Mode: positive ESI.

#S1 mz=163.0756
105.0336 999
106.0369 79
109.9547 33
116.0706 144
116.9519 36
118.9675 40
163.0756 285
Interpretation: Ion formula C10H11O2+; adduct and structure open. This scan alone may not settle the call. It comes off at 342 s.
Chance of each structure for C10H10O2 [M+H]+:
0.35 Benzoylacetone, CC(=O)CC(=O)c1ccccc1
0.16 Allyl benzoate, C=CCOC(=O)c1ccccc1
0.49 not listed
Annotated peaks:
105.0336: C7H5O+ (C3H6O lost)
163.0756: C10H11O2+ (precursor)

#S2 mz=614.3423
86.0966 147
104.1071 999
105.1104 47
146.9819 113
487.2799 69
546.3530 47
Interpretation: Small ions: 104.1071 C5H14NO+, 86.0966 C5H12N+. It comes off at 334 s.

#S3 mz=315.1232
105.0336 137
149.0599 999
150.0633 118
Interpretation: [M+H]+ of C18H18O5, probably Diethylene glycol dibenzoate, O=C(OCCOCCOC(=O)c1ccccc1)c1ccccc1. It comes off at 330 s.
Chance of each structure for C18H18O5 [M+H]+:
0.84 Diethylene glycol dibenzoate, O=C(OCCOCCOC(=O)c1ccccc1)c1ccccc1
0.16 not listed
Annotated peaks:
105.0336: C7H5O+ benzoyl
149.0599: C9H9O2+ (piece *CCOC(=O)c1ccccc1)

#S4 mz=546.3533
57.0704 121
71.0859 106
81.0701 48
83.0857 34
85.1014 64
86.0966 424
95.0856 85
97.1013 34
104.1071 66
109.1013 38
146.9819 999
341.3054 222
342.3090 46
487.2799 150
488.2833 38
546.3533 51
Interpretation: Ion C26H54NNaO7P+, likely [M+Na]+ of C26H54NO7P; structure open. Likely class: Glycerophospholipids. It comes off at 330 s.
Annotated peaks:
57.0704: C4H9+
71.0859: C5H11+
81.0701: C6H9+
85.1014: C6H13+
86.0966: C5H12N+
95.0856: C7H11+
104.1071: C5H14NO+
146.9819: C2H5NaO4P+
341.3054: C21H41O3+
487.2799: C23H45NaO7P+ (C3H9N lost)
546.3533: C26H54NNaO7P+ (precursor)

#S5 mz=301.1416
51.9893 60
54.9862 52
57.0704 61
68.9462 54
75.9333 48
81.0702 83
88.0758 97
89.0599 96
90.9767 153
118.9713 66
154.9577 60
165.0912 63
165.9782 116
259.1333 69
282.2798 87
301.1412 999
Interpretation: Tentative composition C16H22NaO4+. This scan alone may not settle the call. It comes off at 339 s.

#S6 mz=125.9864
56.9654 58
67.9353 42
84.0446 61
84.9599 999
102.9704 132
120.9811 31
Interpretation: Reads as calcium adduct ion (CaC3H4NO2+). It comes off at 331 s.

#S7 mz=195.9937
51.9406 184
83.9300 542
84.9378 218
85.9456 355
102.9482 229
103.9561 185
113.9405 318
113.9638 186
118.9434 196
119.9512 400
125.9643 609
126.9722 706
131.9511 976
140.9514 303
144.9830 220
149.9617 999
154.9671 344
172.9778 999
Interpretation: Reads as inorganic or metal-containing ion. It comes off at 338 s.

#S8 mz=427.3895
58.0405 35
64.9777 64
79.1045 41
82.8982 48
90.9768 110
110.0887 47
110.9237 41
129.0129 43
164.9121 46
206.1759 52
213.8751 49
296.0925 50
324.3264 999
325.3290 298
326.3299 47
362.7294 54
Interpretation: [M+H]+ of C25H50N2O3; a weak lead is carboxymethyl-dimethyl-[3-(octadecanoylamino)propyl]azanium, CCCCCCCCCCCCCCCCCC(=O)NCCC[N+](C)(C)CC(=O)[O-] or something close to it. It comes off at 333 s.
Chance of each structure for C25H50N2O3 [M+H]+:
0.51 carboxymethyl-dimethyl-[3-(octadecanoylamino)propyl]azanium, CCCCCCCCCCCCCCCCCC(=O)NCCC[N+](C)(C)CC(=O)[O-]
0.04 CC(C)CCCCCCCCCCCCCCC(=O)NCCC[N+](C)(C)CC(=O)[O-]
0.45 not listed
Annotated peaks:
206.1759: C10H24NO3+
324.3264: C21H42NO+

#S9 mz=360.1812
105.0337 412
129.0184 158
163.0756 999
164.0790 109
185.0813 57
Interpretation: Tentatively Di(propylene glycol) dibenzoate, CC(COCC(C)OC(=O)c1ccccc1)OC(=O)c1ccccc1 (C20H22O5, [M+NH4]+). Likely class: Benzene and substituted derivatives. It comes off at 339 s.
Chance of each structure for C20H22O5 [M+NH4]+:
0.62 Di(propylene glycol) dibenzoate, CC(COCC(C)OC(=O)c1ccccc1)OC(=O)c1ccccc1
0.14 2-(2-benzoyloxypropoxy)propyl benzoate, CC(COC(=O)c1ccccc1)OCC(C)OC(=O)c1ccccc1
0.06 2-(1-benzoyloxypropan-2-yloxy)propyl benzoate, CC(COC(=O)c1ccccc1)OC(C)COC(=O)c1ccccc1
0.04 3-(3-benzoyloxypropoxy)propyl benzoate, O=C(OCCCOCCCOC(=O)c1ccccc1)c1ccccc1
0.14 not listed
Annotated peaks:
105.0337: C7H5O+
129.0184: C5H5O4+
163.0756: C10H11O2+
185.0813: C9H13O4+

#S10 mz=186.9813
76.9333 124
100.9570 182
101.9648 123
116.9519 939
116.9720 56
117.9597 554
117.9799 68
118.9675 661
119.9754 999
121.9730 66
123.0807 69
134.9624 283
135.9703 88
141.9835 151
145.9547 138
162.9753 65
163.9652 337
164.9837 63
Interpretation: Reads as inorganic or metal-containing ion. It comes off at 338 s.

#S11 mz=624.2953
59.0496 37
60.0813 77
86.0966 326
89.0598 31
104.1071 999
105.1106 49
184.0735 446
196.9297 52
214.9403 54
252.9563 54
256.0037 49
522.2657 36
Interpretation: Small ions: 104.1071 C5H14NO+, 86.0966 C5H12N+, 60.0813 C3H10N+. It comes off at 335 s.

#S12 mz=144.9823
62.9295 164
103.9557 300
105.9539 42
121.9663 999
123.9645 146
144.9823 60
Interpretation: Reads as inorganic or metal-containing ion. It comes off at 333 s.

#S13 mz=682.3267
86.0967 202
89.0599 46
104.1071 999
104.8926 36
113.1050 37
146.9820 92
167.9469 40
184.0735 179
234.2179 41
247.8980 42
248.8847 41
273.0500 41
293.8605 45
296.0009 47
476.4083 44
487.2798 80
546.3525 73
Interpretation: Small ions: 104.1071 C5H14NO+, 86.0967 C5H12N+. It comes off at 334 s.

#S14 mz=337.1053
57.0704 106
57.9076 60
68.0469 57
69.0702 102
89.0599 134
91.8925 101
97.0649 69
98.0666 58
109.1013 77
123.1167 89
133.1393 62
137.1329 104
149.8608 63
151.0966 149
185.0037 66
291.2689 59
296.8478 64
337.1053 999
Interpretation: Tentative composition C18H18NaO5+. This scan alone may not settle the call. It comes off at 343 s.

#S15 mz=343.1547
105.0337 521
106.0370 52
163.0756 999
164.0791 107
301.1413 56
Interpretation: Tentatively Di(propylene glycol) dibenzoate, CC(COCC(C)OC(=O)c1ccccc1)OC(=O)c1ccccc1 (C20H22O5, [M+H]+). Likely class: Benzene and substituted derivatives. It comes off at 338 s.
Chance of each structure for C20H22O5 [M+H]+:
0.60 Di(propylene glycol) dibenzoate, CC(COCC(C)OC(=O)c1ccccc1)OC(=O)c1ccccc1
0.11 2-(2-benzoyloxypropoxy)propyl benzoate, CC(COC(=O)c1ccccc1)OCC(C)OC(=O)c1ccccc1
0.10 3-(3-benzoyloxypropoxy)propyl benzoate, O=C(OCCCOCCCOC(=O)c1ccccc1)c1ccccc1
0.09 2-(1-benzoyloxypropan-2-yloxy)propyl benzoate, CC(COC(=O)c1ccccc1)OC(C)COC(=O)c1ccccc1
0.10 not listed
Annotated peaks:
105.0337: C7H5O+
163.0756: C10H11O2+

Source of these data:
Organism or sample type: Mus musculus
Acquired on: Q Exactive
Preparation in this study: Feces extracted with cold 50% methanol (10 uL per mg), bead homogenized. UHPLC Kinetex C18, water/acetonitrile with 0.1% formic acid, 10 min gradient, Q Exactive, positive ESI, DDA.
Method: C18 positive mode DDA Q Exactive
Material: serum
Title: Maternal Infant Mouse Antibiotics
